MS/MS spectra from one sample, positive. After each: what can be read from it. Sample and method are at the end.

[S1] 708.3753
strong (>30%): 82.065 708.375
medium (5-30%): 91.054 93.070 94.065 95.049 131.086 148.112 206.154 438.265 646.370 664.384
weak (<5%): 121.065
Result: Precursor loses CO2 to 664.384. Formula candidates: C40H54NO10+ (100% of fragment height). If right, neutral C40H53NO10, [M+H]+. If C40H54NO10+: peaks explained: 664.384 C39H54NO8+, 438.265 C27H36NO4+, 206.154 C13H20NO+, 148.112 C10H14N+, 131.086 C10H11+, 95.049 C6H7O+, 94.065 C6H8N+, 93.070 C7H9+, 91.054 C7H7+, 82.065 C5H8N+. It comes off at 538 s.

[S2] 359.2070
strong (>30%): 217.122 249.148 [C15H21O3+ (C3H10O4 lost)] 281.174 [C16H25O4+ (C2H6O3 lost)]
medium (5-30%): 133.065 [C9H9O+] 157.101 [C12H13+] 171.117 [C13H15+ (C5H16O7 lost)] 175.112 [C12H15O+ (C6H16O6 lost)] 181.101 [C14H13+ (C4H18O7 lost)] 189.127 [C13H17O+ (C5H14O6 lost)] 199.112 207.138 [C13H19O2+ (C5H12O5 lost)] 227.107 [C15H15O2+ (C3H16O5 lost)] 231.138 [C15H19O2+ (C3H12O5 lost)] 245.117 [C15H17O3+ (C3H14O4 lost)] 259.133 [C16H19O3+ (C2H12O4 lost)] 277.143 [C16H21O4+ (C2H10O3 lost)]
Result: Ion C18H31O7+, likely [M+H]+ of C18H30O7; structure open. It comes off at 504 s.

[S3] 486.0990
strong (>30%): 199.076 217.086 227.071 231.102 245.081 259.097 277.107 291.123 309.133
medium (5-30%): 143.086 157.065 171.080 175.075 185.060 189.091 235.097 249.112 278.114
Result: By mass alone: 143.086 C11H11+. Formula candidates: C14H26NNaO14P+ (98% of fragment height). It comes off at 559 s.

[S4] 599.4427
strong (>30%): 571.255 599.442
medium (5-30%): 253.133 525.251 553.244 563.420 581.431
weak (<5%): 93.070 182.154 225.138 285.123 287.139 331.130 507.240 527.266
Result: Best ion formula, uncertain: C36H59N2O5+. It comes off at 540 s.

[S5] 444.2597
strong (>30%): 267.138 285.148 295.133 299.164 [C19H23O3+ (C3H15NO5 lost)] 313.143 [C19H21O4+ (C3H17NO4 lost)] 327.159 [C20H23O4+ (C2H15NO4 lost)] 345.170 [C20H25O5+ (C2H13NO3 lost)] 363.180 [C20H27O6+ (C2H11NO2 lost)] 377.196 [C21H29O6+ (CH9NO2 lost)]
medium (5-30%): 115.039 [C5H7O3+] 219.138 [C14H19O2+] 239.143 [C17H19O+] 249.129 257.154 277.122 317.175 [C19H25O4+ (C3H13NO4 lost)] 331.154 [C19H23O5+ (C3H15NO3 lost)] 359.186 [C21H27O5+ (CH11NO3 lost)]
Result: Ion C22H38NO8+, likely [M+NH4]+ of C22H34O8; structure open. It comes off at 527 s.

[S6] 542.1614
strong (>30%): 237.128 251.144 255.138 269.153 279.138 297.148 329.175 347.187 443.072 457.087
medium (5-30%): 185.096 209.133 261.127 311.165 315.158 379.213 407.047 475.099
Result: No confident match or formula. It comes off at 539 s.

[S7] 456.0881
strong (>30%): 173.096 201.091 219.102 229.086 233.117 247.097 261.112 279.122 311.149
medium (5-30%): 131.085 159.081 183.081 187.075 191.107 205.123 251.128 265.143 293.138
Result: By mass alone: 131.085 C10H11+. Formula candidates: C20H23ClNO7S+ (100% of fragment height). It comes off at 546 s.

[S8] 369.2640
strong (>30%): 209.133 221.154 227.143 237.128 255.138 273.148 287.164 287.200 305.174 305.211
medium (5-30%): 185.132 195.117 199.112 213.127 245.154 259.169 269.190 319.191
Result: Unassigned. It comes off at 535 s.

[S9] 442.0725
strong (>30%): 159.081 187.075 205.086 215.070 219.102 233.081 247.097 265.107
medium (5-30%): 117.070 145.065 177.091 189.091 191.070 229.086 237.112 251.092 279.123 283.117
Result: By mass alone: 117.070 C9H9+. Formula candidates: C19H21ClNO7S+ (100% of fragment height). It comes off at 529 s.

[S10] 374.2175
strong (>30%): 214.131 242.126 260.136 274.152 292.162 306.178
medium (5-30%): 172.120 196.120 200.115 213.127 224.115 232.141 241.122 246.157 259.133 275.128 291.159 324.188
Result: Composition C18H32NO7+; not identified further. A better scan would help confirm this. Much of the strong signal is not assigned to this ion. It comes off at 512 s.

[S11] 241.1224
strong (>30%): 241.122 [precursor]
medium (5-30%): 121.101 [C9H13+ (C7H4O2 lost)] 149.096 [C10H13O+ (C6H4O lost)] 163.112 181.101 [C14H13+ (C2H4O2 lost)] 195.117 [C15H15+ (CH2O2 lost)] 197.096 [C14H13O+ (C2H4O lost)] 199.112 [C14H15O+ (C2H2O lost)] 213.092 213.127 [C15H17O+ (CO lost)] 223.112 [C16H15O+ (H2O lost)] 223.133
weak (<5%): 107.086 [C8H11+ (C8H6O2 lost)] 135.117 167.085 [C13H11+ (C3H6O2 lost)] 171.117 [C13H15+ (C3H2O2 lost)] 181.122 185.096 [C13H13O+ (C3H4O lost)]
Result: Composition C16H17O2+; not identified further. It comes off at 514 s.

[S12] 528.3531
strong (>30%): 99.044 [C5H7O2+] 249.148 [C15H21O3+] 267.159 [C15H23O4+]
medium (5-30%): 91.054 [C7H7+] 95.049 [C6H7O+] 97.065 [C6H9O+] 107.086 [C8H11+] 131.086 [C10H11+] 133.101 [C10H13+] 135.080 [C9H11O+] 147.117 [C11H15+] 151.112 [C10H15O+] 153.091 [C9H13O2+] 189.127 [C13H17O+] 213.127 [C15H17O+] 231.138 [C15H19O2+] 457.295 [C28H41O5+ (H9NO3 lost)] 475.306 [C28H43O6+ (2 H2O + NH3 lost)]
Result: Best ion formula, uncertain: C28H50NO8+. It comes off at 509 s.

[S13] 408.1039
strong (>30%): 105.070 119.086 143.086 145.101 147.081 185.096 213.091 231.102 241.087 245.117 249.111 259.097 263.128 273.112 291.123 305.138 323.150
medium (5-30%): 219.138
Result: By mass alone: 145.101 C11H13+, 143.086 C11H11+, 119.086 C9H11+, 105.070 C8H9+. It comes off at 562 s.

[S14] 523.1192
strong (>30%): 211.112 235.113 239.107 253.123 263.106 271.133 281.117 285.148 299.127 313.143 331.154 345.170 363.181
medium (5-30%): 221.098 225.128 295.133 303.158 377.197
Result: No confident match or formula. It comes off at 532 s.

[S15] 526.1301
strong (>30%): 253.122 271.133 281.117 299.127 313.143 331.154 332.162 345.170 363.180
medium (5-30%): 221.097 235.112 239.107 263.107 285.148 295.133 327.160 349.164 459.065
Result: No annotation. It comes off at 538 s.

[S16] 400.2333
strong (>30%): 275.128 301.143 [C18H21O4+ (C2H13NO3 lost)] 319.154 [C18H23O5+ (C2H11NO2 lost)]
medium (5-30%): 98.096 237.128 [C17H17O+ (C3H17NO6 lost)] 241.123 255.138 [C17H19O2+ (C3H15NO5 lost)] 259.133 265.122 273.148 [C17H21O3+ (C3H13NO4 lost)] 277.143 283.133 [C18H19O3+ (C2H15NO4 lost)] 291.159 [C17H23O4+ (C3H11NO3 lost)] 315.159 [C19H23O4+ (CH11NO3 lost)] 333.169 [C19H25O5+ (CH9NO2 lost)] 337.164 [C18H25O6+ (C2H9NO lost)] 351.180 [C19H27O6+ (CH7NO lost)]
weak (<5%): 223.113
Result: Ion C20H34NO7+, likely [M+NH4]+ of C20H30O7; structure open. It comes off at 480 s.

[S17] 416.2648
strong (>30%): 281.154 299.164 [C19H23O3+ (C2H15NO4 lost)] 317.175 [C19H25O4+ (C2H13NO3 lost)] 331.190 [C20H27O4+ (CH11NO3 lost)] 349.201 [C20H29O5+ (CH9NO2 lost)]
medium (5-30%): 175.112 [C12H15O+] 187.112 [C13H15O+] 199.112 [C14H15O+] 215.107 [C14H15O2+] 221.134 235.148 239.144 253.159 [C18H21O+ (C3H17NO6 lost)] 263.143 271.169 [C18H23O2+ (C3H15NO5 lost)] 313.180 [C20H25O3+ (CH13NO4 lost)] 363.161 381.227 [C21H33O6+ (H2O + NH3 lost)]
Result: Best ion formula, uncertain: C21H38NO7+. It comes off at 488 s.

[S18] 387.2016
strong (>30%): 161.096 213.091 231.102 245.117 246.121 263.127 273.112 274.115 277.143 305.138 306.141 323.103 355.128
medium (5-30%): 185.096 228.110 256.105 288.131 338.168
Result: Best ion formula, uncertain: C19H31O8+. This ion alone may not settle the call. Much of the strong signal is not assigned to this ion. It comes off at 510 s.

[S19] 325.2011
strong (>30%): 137.060 [C8H9O2+ (C10H20O3 lost)] 167.070 [C9H11O3+ (C9H18O2 lost)] 205.122 [C13H17O2+ (C5H12O3 lost)] 215.107 233.117 251.128 [C14H19O4+ (C4H10O lost)] 275.128
medium (5-30%): 109.065 [C7H9O+] 127.075 [C7H11O2+ (C11H18O3 lost)] 173.096 [C12H13O+ (C6H16O4 lost)] 177.091 [C11H13O2+ (C7H16O3 lost)] 187.112 201.091 229.122 [C15H17O2+ (C3H12O3 lost)] 243.102 247.133 [C15H19O3+ (C3H10O2 lost)] 257.117 293.138
Result: Best ion formula, uncertain: C18H29O5+. It comes off at 486 s.
Possible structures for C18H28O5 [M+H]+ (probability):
- CC1(C)CC(=O)C(=C(O)CCCCC(=O)OC(C)(C)C)C(=O)C1: 19%
- none of these: 81%

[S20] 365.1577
strong (>30%): 365.157 [precursor]
medium (5-30%): 93.070 [C7H9+] 95.086 [C7H11+] 107.086 [C8H11+] 119.086 [C9H11+] 121.065 [C8H9O+] 121.101 [C9H13+] 135.080 [C9H11O+] 137.096 [C9H13O+] 155.107 [C9H15O2+] 157.101 [C12H13+] 163.075 [C10H11O2+] 185.096 [C13H13O+ (C4H13NaO6 lost)] 199.112 [C14H15O+ (C3H11NaO6 lost)] 227.107 [C15H15O2+ (C2H11NaO5 lost)] 245.117 [C15H17O3+ (C2H9NaO4 lost)] 259.132 287.164
Result: Ion C17H26NaO7+, likely [M+Na]+ of C17H26O7; structure open. This ion alone may not settle the call. It comes off at 538 s.

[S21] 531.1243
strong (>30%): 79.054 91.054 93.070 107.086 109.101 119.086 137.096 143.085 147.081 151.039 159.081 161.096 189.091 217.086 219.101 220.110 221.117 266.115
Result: By mass alone: 143.085 C11H11+, 137.096 C9H13O+, 119.086 C9H11+, 109.101 C8H13+, 107.086 C8H11+, 93.070 C7H9+, 91.054 C7H7+, 79.054 C6H7+. Possible markers: 91.054 (benzyl or tropylium). Formula candidates: C24H23N2O12+ (100% of fragment height). It comes off at 549 s.

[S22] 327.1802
strong (>30%): 185.096 189.091 203.107 213.091 [C14H13O2+ (C3H14O4 lost)] 231.102 [C14H15O3+ (C3H12O3 lost)] 235.133 [C14H19O3+ (C3H8O3 lost)] 263.128 [C15H19O4+ (C2H8O2 lost)]
medium (5-30%): 129.070 [C10H9+ (C7H18O6 lost)] 129.091 [C7H13O2+ (C10H14O4 lost)] 143.086 [C11H11+ (C6H16O6 lost)] 157.101 [C12H13+ (C5H14O6 lost)] 161.096 [C11H13O+ (C6H14O5 lost)] 167.086 [C13H11+ (C4H16O6 lost)] 171.080 [C12H11O+ (C5H16O5 lost)] 175.112 [C12H15O+ (C5H12O5 lost)] 217.123 [C14H17O2+ (C3H10O4 lost)] 221.117 [C13H17O3+ (C4H10O3 lost)] 245.117 [C15H17O3+ (C2H10O3 lost)]
Result: Ion C17H27O6+, likely [M+H]+ of C17H26O6; structure open. It comes off at 448 s.

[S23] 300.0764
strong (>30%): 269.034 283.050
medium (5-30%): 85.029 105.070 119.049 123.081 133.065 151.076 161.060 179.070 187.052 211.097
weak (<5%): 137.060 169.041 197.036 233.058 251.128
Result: Precursor loses NH3 to 283.050, CH5N to 269.034. By mass alone: 151.076 C9H11O2+, 123.081 C8H11O+, 105.070 C8H9+, 85.029 C4H5O2+. Formula candidates: C15H16ClNNaO2+ (97% of fragment height). It comes off at 484 s.

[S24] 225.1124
strong (>30%): 105.070 [C8H9+ (C4H8O4 lost)] 137.060 [C8H9O2+ (C4H8O2 lost)] 151.076 [C9H11O2+ (C3H6O2 lost)] 165.091 [C10H13O2+ (C2H4O2 lost)] 207.157 225.112 [precursor]
medium (5-30%): 85.029 [C4H5O2+ (C8H12O2 lost)] 107.086 [C8H11+ (C4H6O4 lost)] 109.065 [C7H9O+ (C5H8O3 lost)] 119.085 [C9H11+ (C3H6O4 lost)] 121.101 [C9H13+ (C3H4O4 lost)] 123.080 [C8H11O+ (C4H6O3 lost)] 133.065 [C9H9O+ (C3H8O3 lost)] 147.080 [C10H11O+ (C2H6O3 lost)] 147.117 [C11H15+ (CH2O4 lost)] 165.110 165.127 193.086 [C11H13O3+ (CH4O lost)]
Result: Composition C12H17O4+; not identified further. It comes off at 479 s.

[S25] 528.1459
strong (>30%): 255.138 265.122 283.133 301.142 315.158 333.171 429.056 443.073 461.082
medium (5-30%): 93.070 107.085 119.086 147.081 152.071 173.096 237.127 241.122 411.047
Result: By mass alone: 152.071 C8H10NO2+, 119.086 C9H11+, 107.085 C8H11+, 93.070 C7H9+. Formula candidates: C21H26N3O13+ (94% of fragment height). It comes off at 520 s.

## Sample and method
Source given for the study: environmental samples
Mass spectrometer: Q Exactive
Preparation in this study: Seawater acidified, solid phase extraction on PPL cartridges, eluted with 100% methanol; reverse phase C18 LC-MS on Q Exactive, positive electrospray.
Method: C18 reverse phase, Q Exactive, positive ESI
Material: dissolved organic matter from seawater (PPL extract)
Extract: solid phase extraction (PPL), methanol
Dataset: Lab ETNP 2017 and 2018
